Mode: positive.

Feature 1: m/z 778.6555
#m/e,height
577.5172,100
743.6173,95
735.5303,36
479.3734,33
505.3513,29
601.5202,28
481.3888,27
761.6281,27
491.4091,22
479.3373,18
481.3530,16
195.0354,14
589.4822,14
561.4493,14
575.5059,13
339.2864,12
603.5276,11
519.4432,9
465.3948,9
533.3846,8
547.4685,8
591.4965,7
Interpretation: Neutral losses: NH3 to 761.6281, H2O + NH3 to 743.6173. Eluted at 464 s.

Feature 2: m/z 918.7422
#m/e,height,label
918.7357,100,C55H100NO9+ (precursor)
883.7018,16,C55H95O8+
645.4710,14,C39H65O7+
901.7112,10,C55H97O9+
577.5183,9,C37H69O4+
575.5021,7,C37H67O4+
619.4559,7,C37H63O7+
865.6969,6,C55H93O7+
627.4590,5,
605.4763,2,C37H65O6+
591.4961,2,
603.4566,2,
573.4909,2,C37H65O4+
745.5992,1,C46H81O7+
533.4179,1,
601.4436,1,
609.4464,1,
900.7107,1,
601.5151,1,
521.3854,1,C31H53O6+
507.4031,1,C31H55O5+
836.6658,1,C49H90NO9+
Interpretation: Tentative composition C55H100NO9+. Eluted at 466 s.

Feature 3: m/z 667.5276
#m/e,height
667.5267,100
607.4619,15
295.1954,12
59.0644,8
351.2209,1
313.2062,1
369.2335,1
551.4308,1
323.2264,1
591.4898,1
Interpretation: The ion is C41H72NaO5+. This ion alone may not settle the call. Eluted at 467 s.

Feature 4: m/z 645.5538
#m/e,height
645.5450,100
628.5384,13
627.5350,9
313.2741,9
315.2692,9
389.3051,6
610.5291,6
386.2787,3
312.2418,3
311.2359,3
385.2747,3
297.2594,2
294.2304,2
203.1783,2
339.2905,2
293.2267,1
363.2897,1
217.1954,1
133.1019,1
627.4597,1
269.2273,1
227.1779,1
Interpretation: Low-mass fragments fit 133.1019 C10H13+. Eluted at 470 s.

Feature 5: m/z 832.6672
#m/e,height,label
832.6640,100,C50H90NO8+ (precursor)
559.3996,41,C34H55O6+
575.5035,26,C37H67O4+
535.3996,23,C32H55O6+
815.6400,8,C50H87O8+
533.3831,7,C32H53O6+
797.6310,7,C50H85O7+
361.2753,4,C23H37O3+
472.3553,4,
561.4158,4,C34H57O6+
603.5343,3,C39H71O4+
223.1329,3,C13H19O3+
577.5165,2,
691.6019,2,C47H79O3+
829.6552,2,
541.3881,2,
779.6174,2,
745.5992,1,
467.3709,1,
184.0735,1,
515.3732,1,
263.2372,1,
Interpretation: Tentative composition C50H90NO8+. Estimated probability 0.68. Eluted at 471 s.

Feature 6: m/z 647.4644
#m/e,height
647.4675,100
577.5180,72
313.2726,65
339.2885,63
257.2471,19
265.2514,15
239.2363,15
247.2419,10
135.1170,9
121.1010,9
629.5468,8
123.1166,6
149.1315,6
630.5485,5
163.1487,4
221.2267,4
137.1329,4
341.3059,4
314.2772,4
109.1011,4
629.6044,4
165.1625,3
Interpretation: Tentative composition C35H68O8P+. Eluted at 472 s.

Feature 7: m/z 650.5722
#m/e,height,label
632.6363,100,
615.5352,78,C40H71O4+
264.2693,50,C18H34N+
353.3060,40,C22H41O3+
337.2746,37,C21H37O3+
633.5449,24,C40H73O5+
614.6246,10,
282.2796,7,C18H36NO+
339.2915,7,C21H39O3+
351.2892,6,C22H39O3+
252.2689,5,C17H34N+
467.4093,4,C29H55O4+
383.3168,4,
602.6231,3,
327.2903,2,
Interpretation: The ion is C40H76NO5+. Likely class: Glycerolipids. Estimated probability 1.00. Eluted at 472 s.

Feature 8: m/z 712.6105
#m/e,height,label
712.6080,100,C42H82NO7+ (precursor)
439.3424,65,C26H47O5+
523.4727,33,C33H63O4+
467.3751,29,C28H51O5+
551.5051,21,C35H67O4+
579.5272,5,
495.4062,4,C30H55O5+
411.3117,4,C24H43O5+
537.4934,3,
453.3589,3,C27H49O5+
493.4262,2,
438.3290,2,
155.1077,2,
239.2368,1,
Interpretation: Tentative composition C42H82NO7+. Eluted at 472 s.

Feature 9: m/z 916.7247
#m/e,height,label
916.7244,100,C55H98NO9+ (precursor)
899.6996,30,C55H95O9+
575.5043,19,C37H67O4+
881.6874,17,C55H93O8+
643.4568,12,C39H63O7+
619.4563,7,C37H63O7+
625.4454,6,
601.4462,5,C37H61O6+
289.1812,4,C18H25O3+
617.4442,3,C37H61O7+
645.4734,3,C39H65O7+
863.6754,3,C55H91O7+
599.4307,2,C37H59O6+
627.4642,2,C39H63O6+
549.4883,2,C35H65O4+
307.1915,2,C18H27O4+
577.5170,2,
766.5969,2,
898.7119,2,C55H96NO8+
573.4859,2,C37H65O4+
642.6055,1,C39H80NO5+
571.4379,1,C36H59O5+
Interpretation: Tentative composition C55H98NO9+. Eluted at 473 s.

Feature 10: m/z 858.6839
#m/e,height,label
858.6790,100,C52H92NO8+ (precursor)
559.4008,14,C34H55O6+
561.4158,12,C34H57O6+
601.5199,11,C39H69O4+
823.6475,4,C52H87O7+
841.6566,3,C52H89O8+
840.6742,2,C52H90NO7+
798.5966,2,
491.3741,1,C30H51O5+
585.4138,1,C36H57O6+
223.1325,1,C13H19O3+
805.6417,1,
493.3883,1,C30H53O5+
630.4860,1,
602.4468,1,C36H60NO6+
541.3905,1,C34H53O5+
543.4047,1,C34H55O5+
195.0351,1,
603.5390,1,
771.6196,1,
535.4003,1,C32H55O6+
575.5050,1,
Interpretation: Tentative composition C52H92NO8+. Eluted at 476 s.

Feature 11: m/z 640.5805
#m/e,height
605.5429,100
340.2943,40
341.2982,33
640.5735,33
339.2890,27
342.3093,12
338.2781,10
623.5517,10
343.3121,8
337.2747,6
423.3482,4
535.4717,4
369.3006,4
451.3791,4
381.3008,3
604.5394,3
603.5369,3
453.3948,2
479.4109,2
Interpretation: Tentative composition C39H76NO5+. The selected precursor is its M+2 isotope peak. Estimated probability 0.77. Eluted at 480 s.

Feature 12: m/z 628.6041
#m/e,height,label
628.6028,100,C42H78NO2+ (precursor)
262.2536,41,C18H32N+
593.5419,16,
610.5931,11,C42H76NO+
264.2691,9,C18H34N+
280.2644,7,C18H34NO+
328.2938,5,
340.2948,5,
250.2518,4,
598.5968,3,C41H76NO+
341.2964,3,
329.2978,3,
327.2897,2,
339.2892,2,
282.2785,1,
611.5510,1,
626.6140,1,
Interpretation: A weak lead: Cer 42:3;O2, C42H79NO3, [M+H-H2O]+. Estimated probability 0.61. Eluted at 482 s.

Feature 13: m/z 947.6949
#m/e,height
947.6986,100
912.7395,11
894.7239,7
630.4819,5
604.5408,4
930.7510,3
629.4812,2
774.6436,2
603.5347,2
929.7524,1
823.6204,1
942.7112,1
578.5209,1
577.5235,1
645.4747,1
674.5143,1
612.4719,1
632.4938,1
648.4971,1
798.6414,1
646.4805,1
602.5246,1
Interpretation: Tentative composition C57H96NaO9+. This ion alone may not settle the call. Eluted at 484 s.

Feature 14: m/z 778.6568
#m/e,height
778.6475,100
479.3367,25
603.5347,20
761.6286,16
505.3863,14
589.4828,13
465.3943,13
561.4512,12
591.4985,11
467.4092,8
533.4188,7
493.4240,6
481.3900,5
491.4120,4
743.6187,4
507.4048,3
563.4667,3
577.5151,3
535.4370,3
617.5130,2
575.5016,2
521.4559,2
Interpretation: Neutral losses: H2O + NH3 to 743.6187. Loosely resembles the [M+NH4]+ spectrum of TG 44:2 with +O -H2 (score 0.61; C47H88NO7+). Eluted at 485 s.

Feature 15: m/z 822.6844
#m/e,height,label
822.6880,100,C49H92NO8+ (precursor)
605.4786,52,C37H65O6+
549.4158,50,C33H57O6+
495.4416,42,C31H59O4+
577.4473,39,C35H61O6+
293.2122,24,C18H29O3+
805.6573,15,C49H89O8+
787.6456,7,C49H87O7+
763.6409,5,
633.5103,4,C39H69O6+
521.3839,3,C31H53O6+
549.4894,3,C35H65O4+
184.0722,3,
523.4738,2,C33H63O4+
577.5164,2,
639.6462,2,
815.7016,2,
551.5011,1,
275.2010,1,
Interpretation: Tentative composition C49H92NO8+. Eluted at 485 s.

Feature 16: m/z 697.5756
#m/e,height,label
697.5765,100,C45H77O5+ (precursor)
679.5682,22,C45H75O4+
255.2112,22,C19H27+
537.4680,11,C37H61O2+
638.1599,3,
621.5266,2,C42H69O3+
397.3111,2,C27H41O2+
159.1168,1,
147.1176,1,
521.1413,1,
677.4129,1,
173.1339,1,
496.4465,1,
285.2631,1,
536.5009,1,
679.6827,1,
695.4070,1,
594.1721,1,
161.1317,1,
257.2242,1,
522.4594,1,
145.1026,1,
Interpretation: Tentative composition C45H77O5+. Estimated probability 0.70. Eluted at 488 s.

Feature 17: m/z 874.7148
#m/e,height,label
629.4796,100,C39H65O6+
874.7164,96,C53H96NO8+ (precursor)
547.4738,83,C35H63O4+
577.4483,76,C35H61O6+
603.4640,48,C37H63O6+
857.6898,33,C53H93O8+
575.4327,32,C35H59O6+
293.2121,31,C18H29O3+
631.4952,20,C39H67O6+
839.6783,18,C53H91O7+
601.5209,7,C39H69O4+
575.5031,7,C37H67O4+
577.5173,4,C37H69O4+
549.4877,3,
521.4580,3,
603.5362,2,
275.2014,2,
Interpretation: Tentative composition C53H96NO8+. Eluted at 493 s.

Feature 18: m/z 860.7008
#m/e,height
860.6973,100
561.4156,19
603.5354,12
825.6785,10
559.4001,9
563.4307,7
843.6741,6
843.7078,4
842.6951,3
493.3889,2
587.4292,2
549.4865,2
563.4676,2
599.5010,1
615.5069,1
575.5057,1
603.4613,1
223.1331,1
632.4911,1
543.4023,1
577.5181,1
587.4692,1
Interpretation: Neutral losses: NH3 to 843.6741, H2O to 842.6951. Eluted at 496 s.

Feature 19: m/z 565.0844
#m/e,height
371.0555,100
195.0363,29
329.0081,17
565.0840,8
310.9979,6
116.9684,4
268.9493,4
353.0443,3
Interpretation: Tentative formulas, best first: C27H22N2O8PS+ (score 0.10, explains 100%). Eluted at 497 s.

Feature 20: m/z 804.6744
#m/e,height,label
804.6711,100,C49H90NO7+ (precursor)
505.3885,86,C31H53O5+
787.6456,69,C49H87O7+
493.4254,22,C31H57O4+
587.4673,21,C37H63O5+
615.4993,15,C39H67O5+
603.5351,12,C39H71O4+
559.4359,12,C35H59O5+
277.2159,11,C18H29O2+
531.4042,10,C33H55O5+
533.4199,8,C33H57O5+
769.6356,8,C49H85O6+
507.4045,8,C31H55O5+
519.4409,8,C33H59O4+
589.4811,7,C37H65O5+
561.4515,6,C35H61O5+
663.6201,5,
521.4562,4,C33H61O4+
549.4877,4,C35H65O4+
547.4728,4,C35H63O4+
517.4053,3,
495.4420,3,
Interpretation: Tentative composition C49H90NO7+. Eluted at 498 s.

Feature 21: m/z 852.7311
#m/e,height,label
852.7267,100,C51H98NO8+ (precursor)
523.4732,48,C33H63O4+
561.4522,43,
817.6934,35,C51H93O7+
589.4836,34,
693.5683,24,C42H77O7+
277.2169,8,C18H29O2+
799.6827,7,C51H91O6+
439.3427,6,C26H47O5+
467.3743,5,C28H51O5+
479.3745,5,C29H51O5+
507.4060,4,C31H55O5+
533.4196,3,
834.7214,2,C51H96NO7+
617.5131,2,
793.6311,2,
579.4610,2,
259.2065,2,
607.4910,1,
835.6987,1,
184.0736,1,
734.6326,1,
Interpretation: Tentative composition C51H98NO8+. Eluted at 499 s.

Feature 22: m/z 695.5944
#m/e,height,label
695.5910,100,C41H79N2O6+ (precursor)
59.0640,29,
491.4100,12,C31H55O4+
580.5404,10,
383.3175,9,C23H43O4+
463.3779,7,
381.2988,6,
493.4245,6,
519.4383,6,C28H59N2O6+
547.4720,4,
435.3490,4,C27H47O4+
635.4911,4,
409.3311,3,C25H45O4+
323.2268,3,
575.5018,3,
465.3955,2,C29H53O4+
437.3629,2,C27H49O4+
677.5516,2,
295.1946,2,
155.1433,1,C10H19O+
265.2542,1,C18H33O+
135.1169,1,
Interpretation: Tentative composition C41H79N2O6+. This ion alone may not settle the call. Estimated probability 0.67. Eluted at 501 s.

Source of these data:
Organism or sample type: Homo sapiens
Sample: material: white subcutaneous adipose tissue; method: QTOF positive mode
Dataset: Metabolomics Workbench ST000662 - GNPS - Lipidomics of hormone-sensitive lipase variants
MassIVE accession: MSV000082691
